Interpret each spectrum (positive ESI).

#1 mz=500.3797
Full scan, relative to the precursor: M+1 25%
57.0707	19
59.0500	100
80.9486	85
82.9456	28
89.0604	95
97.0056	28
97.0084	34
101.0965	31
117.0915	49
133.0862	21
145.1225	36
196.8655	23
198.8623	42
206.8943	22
Ion C24H54NO9+, likely [M+NH4]+ of C24H50O9; structure open. Much of the strong signal is not assigned to this ion. Eluted at 1.0 min. Collision energy 27.5.

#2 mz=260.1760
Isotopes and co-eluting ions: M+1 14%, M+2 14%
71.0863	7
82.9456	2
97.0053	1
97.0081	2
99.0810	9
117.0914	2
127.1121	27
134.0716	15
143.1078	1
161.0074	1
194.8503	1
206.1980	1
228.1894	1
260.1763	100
Small ions: 134.0716 C7H8N3+, 127.1121 C8H15O+, 99.0810 C6H11O+. Candidate ion formulas, none certain: C15H22N3O+ 0.32. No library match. Eluted at 1.2 min. Collision energy 27.5.

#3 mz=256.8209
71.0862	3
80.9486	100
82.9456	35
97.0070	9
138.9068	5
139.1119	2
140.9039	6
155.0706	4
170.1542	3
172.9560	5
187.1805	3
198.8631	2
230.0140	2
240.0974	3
Likely inorganic or metal-containing ion. The spectrum may be mixed. Eluted at 1.2 min. Collision energy 27.5.

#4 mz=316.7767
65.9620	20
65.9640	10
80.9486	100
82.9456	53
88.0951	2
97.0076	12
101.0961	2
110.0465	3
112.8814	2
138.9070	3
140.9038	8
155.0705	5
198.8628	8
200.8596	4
Likely inorganic or metal-containing ion. The spectrum may be mixed. Eluted at 1.2 min. Collision energy 27.5.

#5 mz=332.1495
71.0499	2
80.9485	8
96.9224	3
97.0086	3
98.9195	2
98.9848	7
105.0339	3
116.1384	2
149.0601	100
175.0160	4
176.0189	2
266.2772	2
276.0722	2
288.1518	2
Best ion formula, uncertain: C18H22NO5+. A better scan would help confirm this. The spectrum may be mixed. Eluted at 1.2 min. Collision energy 27.5.
Ranked candidates for C18H18O5 [M+NH4]+: Diethylene glycol dibenzoate, O=C(OCCOCCOC(=O)c1ccccc1)c1ccccc1, p=14% | none of these, p=86%
Assigned peaks: 149.0601 C9H9O2+

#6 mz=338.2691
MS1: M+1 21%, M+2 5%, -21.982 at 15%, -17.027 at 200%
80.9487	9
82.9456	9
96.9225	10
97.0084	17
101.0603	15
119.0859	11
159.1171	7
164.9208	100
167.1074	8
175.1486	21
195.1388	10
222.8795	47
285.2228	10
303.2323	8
Composition C20H36NO3+; not identified further. This ion alone may not settle the call. Much of the strong signal is not assigned to this ion. Eluted at 1.2 min. Collision energy 27.5.

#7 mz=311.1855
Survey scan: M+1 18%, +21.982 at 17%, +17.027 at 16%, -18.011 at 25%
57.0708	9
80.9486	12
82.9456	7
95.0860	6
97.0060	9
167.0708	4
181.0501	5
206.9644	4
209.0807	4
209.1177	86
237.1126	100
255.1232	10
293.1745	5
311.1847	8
Ion C17H27O5+, likely [M+H]+ of C17H26O5; structure open. Eluted at 1.1 min. Collision energy 27.5.
Assigned peaks: 57.0708 C4H9+ | 95.0860 C7H11+ | 167.0708 C9H11O3+ | 181.0501 C9H9O4+ | 209.1177 C12H17O3+ | 237.1126 C13H17O4+ | 255.1232 C13H19O5+ | 311.1847 precursor

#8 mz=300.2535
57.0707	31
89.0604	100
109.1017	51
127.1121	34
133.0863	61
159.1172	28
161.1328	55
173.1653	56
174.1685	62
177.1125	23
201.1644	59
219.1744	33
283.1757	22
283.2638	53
Small ions: 133.0863 C6H13O3+, 127.1121 C8H15O+, 109.1017 C8H13+, 89.0604 C4H9O2+. Often a marker: 133.0863 (polyethylene glycol unit), 89.0604 (polyethylene glycol unit); isomers are possible. No formula scored well. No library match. The spectrum may be mixed. Eluted at 1.1 min. Collision energy 27.5.

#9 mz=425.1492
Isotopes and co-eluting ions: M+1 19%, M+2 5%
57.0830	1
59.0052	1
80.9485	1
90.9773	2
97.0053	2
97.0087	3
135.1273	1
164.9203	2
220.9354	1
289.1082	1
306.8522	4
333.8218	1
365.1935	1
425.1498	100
Best ion formula, uncertain: C21H26KN2O5+. This ion alone may not settle the call. Eluted at 1.2 min. Collision energy 27.5.

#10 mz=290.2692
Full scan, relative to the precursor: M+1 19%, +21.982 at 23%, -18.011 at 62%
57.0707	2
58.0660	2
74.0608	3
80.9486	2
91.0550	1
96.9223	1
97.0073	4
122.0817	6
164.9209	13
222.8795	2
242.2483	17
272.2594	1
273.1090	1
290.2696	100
Ion C16H36NO3+, likely [M]+ of C16H36NO3; structure open. Class: Organonitrogen compounds. Eluted at 1.2 min. Collision energy 27.5.
Ranked candidates for C16H36NO3 [M]+: dodecyl-hydroxy-bis(2-hydroxyethyl)azanium, CCCCCCCCCCCC[N+](O)(CCO)CCO, p=47% | CCCCCCCCCCCC[N+](CO)(CO)CCO (in silico), p=5% | none of these, p=48%
Assigned peaks: 57.0707 C4H9+ | 58.0660 C3H8N+ | 74.0608 C3H8NO+ | 91.0550 C7H7+ | 122.0817 C4H12NO3+ | 242.2483 C15H32NO+ | 272.2594 C16H34NO2+ | 290.2696 precursor

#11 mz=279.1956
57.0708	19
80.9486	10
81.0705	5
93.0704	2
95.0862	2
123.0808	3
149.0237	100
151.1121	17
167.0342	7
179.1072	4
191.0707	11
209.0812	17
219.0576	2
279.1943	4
Composition C17H27O3+; not identified further. The spectrum may be mixed. Eluted at 1.2 min. Collision energy 27.5.

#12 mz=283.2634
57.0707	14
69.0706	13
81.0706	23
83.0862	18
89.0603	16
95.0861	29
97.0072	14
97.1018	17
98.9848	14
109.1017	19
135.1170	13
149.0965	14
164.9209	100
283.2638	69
Ion C18H35O2+, likely [M+H]+ of C18H34O2; structure open. The spectrum may be mixed. Eluted at 1.2 min. Collision energy 27.5.
Assigned peaks: 57.0707 C4H9+ | 69.0706 C5H9+ | 81.0706 C6H9+ | 83.0862 C6H11+ | 95.0861 C7H11+ | 97.1018 C7H13+ | 109.1017 C8H13+ | 135.1170 C10H15+ | 283.2638 precursor

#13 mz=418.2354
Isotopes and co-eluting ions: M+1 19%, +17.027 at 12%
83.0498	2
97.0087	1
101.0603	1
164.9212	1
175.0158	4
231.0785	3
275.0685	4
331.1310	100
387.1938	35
Neutral losses: CH5N to 387.1938. Candidate ion formulas, none certain: C20H37NO6P+ 0.71. The first would be C20H36NO6P as [M+H]+. If C20H37NO6P+: main product ions: 387.1938 C19H32O6P+, 331.1310 C15H24O6P+, 175.0158 C6H8O4P+. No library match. Eluted at 1.2 min. Collision energy 27.5.

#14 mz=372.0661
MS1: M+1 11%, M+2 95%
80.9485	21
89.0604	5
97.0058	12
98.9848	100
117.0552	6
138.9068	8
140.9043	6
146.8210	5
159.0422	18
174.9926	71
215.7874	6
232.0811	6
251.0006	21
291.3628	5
Small ions: 117.0552 C5H9O3+, 89.0604 C4H9O2+. No formula scored well. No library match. Eluted at 1.0 min. Collision energy 27.5.

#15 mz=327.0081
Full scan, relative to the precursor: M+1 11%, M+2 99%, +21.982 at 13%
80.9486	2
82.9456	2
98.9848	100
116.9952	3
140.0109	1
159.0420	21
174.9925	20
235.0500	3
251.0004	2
Best ion formula, uncertain: C9H19Cl3O4P+. Eluted at 1.0 min. Collision energy 27.5.

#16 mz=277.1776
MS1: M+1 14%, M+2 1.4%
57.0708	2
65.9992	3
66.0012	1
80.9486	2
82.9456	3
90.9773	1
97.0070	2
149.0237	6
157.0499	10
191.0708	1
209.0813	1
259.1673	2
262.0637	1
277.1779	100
Composition C15H26NaO3+; not identified further. This ion alone may not settle the call. Eluted at 1.0 min. Collision energy 27.5.

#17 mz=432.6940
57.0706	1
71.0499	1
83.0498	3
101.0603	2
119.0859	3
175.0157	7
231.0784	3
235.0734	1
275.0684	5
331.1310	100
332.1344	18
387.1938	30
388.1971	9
Likely inorganic or metal-containing ion. A better scan would help confirm this. The spectrum may be mixed. Eluted at 1.2 min. Collision energy 27.5.

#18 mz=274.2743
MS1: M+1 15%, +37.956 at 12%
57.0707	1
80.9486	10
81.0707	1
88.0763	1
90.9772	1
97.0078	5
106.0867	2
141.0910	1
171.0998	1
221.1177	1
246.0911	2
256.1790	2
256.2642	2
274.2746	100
Best ion formula, uncertain: C16H36NO2+. Eluted at 1.1 min. Collision energy 27.5.

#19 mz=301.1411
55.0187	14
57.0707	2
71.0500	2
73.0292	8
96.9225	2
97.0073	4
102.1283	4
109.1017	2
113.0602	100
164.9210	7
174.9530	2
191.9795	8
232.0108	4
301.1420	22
Best ion formula, uncertain: C16H22NaO4+. A better scan would help confirm this. The spectrum may be mixed. Eluted at 1.1 min. Collision energy 27.5.
Assigned peaks: 55.0187 C3H3O+ | 73.0292 C3H5O2+ | 113.0602 C6H9O2+ | 301.1420 precursor

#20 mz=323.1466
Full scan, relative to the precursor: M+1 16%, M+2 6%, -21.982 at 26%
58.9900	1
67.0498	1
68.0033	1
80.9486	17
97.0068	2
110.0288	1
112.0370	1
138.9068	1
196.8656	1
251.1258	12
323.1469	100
Composition C15H24NaO6+; not identified further. This ion alone may not settle the call. Eluted at 1.1 min. Collision energy 27.5.

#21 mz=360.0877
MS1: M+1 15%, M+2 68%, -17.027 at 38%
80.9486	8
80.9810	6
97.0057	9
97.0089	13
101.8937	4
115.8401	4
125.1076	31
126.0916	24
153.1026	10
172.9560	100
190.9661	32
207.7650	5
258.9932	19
Small ions: 153.1026 C8H13N2O+, 126.0916 C7H12NO+, 125.1076 C7H13N2+. Candidate ion formulas, none certain: C15H20Cl2N3O3+ 0.15. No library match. Eluted at 1.1 min. Collision energy 27.5.

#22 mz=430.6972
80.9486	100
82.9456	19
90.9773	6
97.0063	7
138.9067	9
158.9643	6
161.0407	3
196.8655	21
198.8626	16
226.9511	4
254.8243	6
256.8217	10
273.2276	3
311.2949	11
Likely inorganic or metal-containing ion. Eluted at 1.2 min. Collision energy 27.5.

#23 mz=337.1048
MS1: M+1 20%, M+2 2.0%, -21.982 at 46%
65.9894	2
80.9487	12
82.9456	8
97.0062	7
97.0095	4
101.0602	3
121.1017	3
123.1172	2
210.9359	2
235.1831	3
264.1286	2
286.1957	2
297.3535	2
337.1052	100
Best ion formula, uncertain: C18H18NaO5+. This ion alone may not settle the call. Eluted at 1.1 min. Collision energy 27.5.

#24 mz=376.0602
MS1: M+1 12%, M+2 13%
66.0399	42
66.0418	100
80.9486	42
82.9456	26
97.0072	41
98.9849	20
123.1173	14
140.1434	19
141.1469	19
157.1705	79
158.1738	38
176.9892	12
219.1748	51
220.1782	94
Small ions: 157.1705 C9H21N2+, 140.1434 C9H18N+, 123.1173 C9H15+. No formula scored well. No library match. Eluted at 1.1 min. Collision energy 27.5.

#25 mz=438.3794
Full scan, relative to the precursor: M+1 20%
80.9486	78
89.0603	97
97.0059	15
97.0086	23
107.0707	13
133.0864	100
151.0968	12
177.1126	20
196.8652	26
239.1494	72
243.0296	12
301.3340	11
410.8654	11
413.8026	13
Ion C23H52NO6+, likely [M+NH4]+ of C23H48O6; structure open. Class: Organooxygen compounds. Eluted at 1.2 min. Collision energy 27.5.
Ranked candidates for C23H48O6 [M+NH4]+: 2-[2-[2-[2-(2-tridecoxyethoxy)ethoxy]ethoxy]ethoxy]ethanol, CCCCCCCCCCCCCOCCOCCOCCOCCOCCO, p=15% | CCCCCCCCCCCC(C)OCCOCCOCCOCCOCCO (in silico), p=8% | none of these, p=77%
Assigned peaks: 107.0707 C4H11O3+ | 151.0968 C6H15O4+ | 239.1494 C10H23O6+

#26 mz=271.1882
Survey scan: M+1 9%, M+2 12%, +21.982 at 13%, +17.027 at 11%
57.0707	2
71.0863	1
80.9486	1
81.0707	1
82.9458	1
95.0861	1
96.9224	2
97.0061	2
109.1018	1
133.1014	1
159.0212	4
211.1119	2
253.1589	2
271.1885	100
Composition C13H28NaO4+; not identified further. This ion alone may not settle the call. Eluted at 1.1 min. Collision energy 27.5.

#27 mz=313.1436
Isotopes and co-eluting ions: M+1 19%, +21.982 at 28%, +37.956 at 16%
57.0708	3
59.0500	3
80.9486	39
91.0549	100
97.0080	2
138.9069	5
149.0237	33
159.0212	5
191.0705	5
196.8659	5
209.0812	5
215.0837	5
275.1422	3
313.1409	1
[M+H]+ of C19H20O4; probably Benzyl butyl phthalate, CCCCOC(=O)c1ccccc1C(=O)OCc1ccccc1 or a near isomer. Class: Benzene and substituted derivatives. Eluted at 1.1 min. Collision energy 27.5.
Ranked candidates for C19H20O4 [M+H]+: Benzyl butyl phthalate, CCCCOC(=O)c1ccccc1C(=O)OCc1ccccc1, p=81% | none of these, p=19%
Assigned peaks: 91.0549 C7H7+ | 149.0237 C8H5O3+ | 191.0705 C11H11O3+ | 209.0812 C11H13O4+ | 313.1409 precursor

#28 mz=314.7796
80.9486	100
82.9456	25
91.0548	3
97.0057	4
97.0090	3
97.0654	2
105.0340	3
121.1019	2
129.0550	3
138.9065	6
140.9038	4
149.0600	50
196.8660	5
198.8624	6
Likely inorganic or metal-containing ion. The spectrum may be mixed. Eluted at 1.2 min. Collision energy 27.5.

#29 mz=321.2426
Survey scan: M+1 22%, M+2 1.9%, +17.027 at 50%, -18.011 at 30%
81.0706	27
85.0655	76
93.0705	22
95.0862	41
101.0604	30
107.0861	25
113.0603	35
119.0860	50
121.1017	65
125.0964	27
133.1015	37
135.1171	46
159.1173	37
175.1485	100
Ion C20H33O3+, likely [M+H]+ of C20H32O3; structure open. Eluted at 1.2 min. Collision energy 27.5.
Assigned peaks: 81.0706 C6H9+ | 85.0655 C5H9O+ | 93.0705 C7H9+ | 95.0862 C7H11+ | 101.0604 C5H9O2+ | 107.0861 C8H11+ | 113.0603 C6H9O2+ | 119.0860 C9H11+ | 121.1017 C9H13+ | 125.0964 C8H13O+ | 133.1015 C10H13+ | 135.1171 C10H15+ | 159.1173 C12H15+ | 175.1485 C13H19+

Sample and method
Source: Homo sapiens
Instrument: Thermo Q Exactive Orbitrap
Extract: ACN phase
Time: day 6
Strain: TERT-hWA
Treatment: adipogenic differentiation cocktail
Material: Adipocyte spheroids
Method: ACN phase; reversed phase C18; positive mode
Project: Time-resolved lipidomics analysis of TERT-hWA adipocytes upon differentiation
